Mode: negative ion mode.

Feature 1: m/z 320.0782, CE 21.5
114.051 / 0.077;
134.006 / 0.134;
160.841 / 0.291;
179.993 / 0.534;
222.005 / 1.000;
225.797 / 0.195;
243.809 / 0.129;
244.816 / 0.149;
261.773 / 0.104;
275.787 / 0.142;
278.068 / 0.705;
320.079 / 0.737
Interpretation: Precursor loses C2H2O to 278.068. Formula candidates: C15H14NO7-, score 0.82. Top candidate: [M-H]- of C15H15NO7. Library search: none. RT = 3.7 min

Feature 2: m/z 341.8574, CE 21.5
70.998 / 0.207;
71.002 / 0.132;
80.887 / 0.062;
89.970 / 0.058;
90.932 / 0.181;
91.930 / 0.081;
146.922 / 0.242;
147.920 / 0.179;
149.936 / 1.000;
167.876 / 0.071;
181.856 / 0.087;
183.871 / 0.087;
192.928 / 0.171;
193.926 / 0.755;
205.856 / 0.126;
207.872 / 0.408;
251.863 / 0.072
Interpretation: Reads as inorganic or metal-containing ion. RT = 3.6 min

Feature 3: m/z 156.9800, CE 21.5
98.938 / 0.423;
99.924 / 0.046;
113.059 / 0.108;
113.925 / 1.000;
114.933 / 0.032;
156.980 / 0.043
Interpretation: Reads as inorganic or metal-containing ion. RT = 3.6 min

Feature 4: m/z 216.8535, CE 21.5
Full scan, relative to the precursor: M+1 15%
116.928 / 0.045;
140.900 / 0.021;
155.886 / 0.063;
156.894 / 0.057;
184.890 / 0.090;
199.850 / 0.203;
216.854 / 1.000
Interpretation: Reads as inorganic or metal-containing ion. RT = 3.6 min

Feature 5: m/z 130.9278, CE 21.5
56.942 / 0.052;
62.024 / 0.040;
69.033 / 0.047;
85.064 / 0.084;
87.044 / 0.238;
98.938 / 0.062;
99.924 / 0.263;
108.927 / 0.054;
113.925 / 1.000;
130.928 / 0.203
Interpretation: Reads as inorganic or metal-containing ion. RT = 3.6 min

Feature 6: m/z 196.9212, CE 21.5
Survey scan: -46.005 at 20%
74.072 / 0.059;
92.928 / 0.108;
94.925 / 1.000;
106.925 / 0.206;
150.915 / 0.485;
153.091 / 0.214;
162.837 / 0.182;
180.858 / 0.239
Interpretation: Reads as inorganic or metal-containing ion. RT = 3.6 min

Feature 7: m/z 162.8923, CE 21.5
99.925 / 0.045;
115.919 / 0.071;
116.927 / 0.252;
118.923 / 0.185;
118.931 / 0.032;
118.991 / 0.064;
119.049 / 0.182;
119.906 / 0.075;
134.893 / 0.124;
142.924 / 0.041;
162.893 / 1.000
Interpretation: Reads as inorganic or metal-containing ion. The spectrum may be mixed. RT = 3.6 min

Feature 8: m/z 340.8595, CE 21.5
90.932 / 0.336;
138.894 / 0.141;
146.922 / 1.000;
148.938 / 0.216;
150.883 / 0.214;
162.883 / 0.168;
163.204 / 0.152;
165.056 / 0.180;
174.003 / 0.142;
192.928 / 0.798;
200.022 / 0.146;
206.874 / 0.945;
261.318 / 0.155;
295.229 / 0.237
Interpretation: Reads as inorganic or metal-containing ion. RT = 3.6 min

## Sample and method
Source: Solanum lycopersicum
Instrument: Thermo Q Exactive Plus Orbitrap
Study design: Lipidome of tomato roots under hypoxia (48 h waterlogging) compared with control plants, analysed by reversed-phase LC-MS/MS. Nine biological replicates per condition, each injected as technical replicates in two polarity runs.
Treatment: hypoxia (48 h waterlogging)
Extract: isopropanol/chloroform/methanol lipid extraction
Material: roots
Method: C30 reversed phase, negative mode
Strain: Moneymaker
Title: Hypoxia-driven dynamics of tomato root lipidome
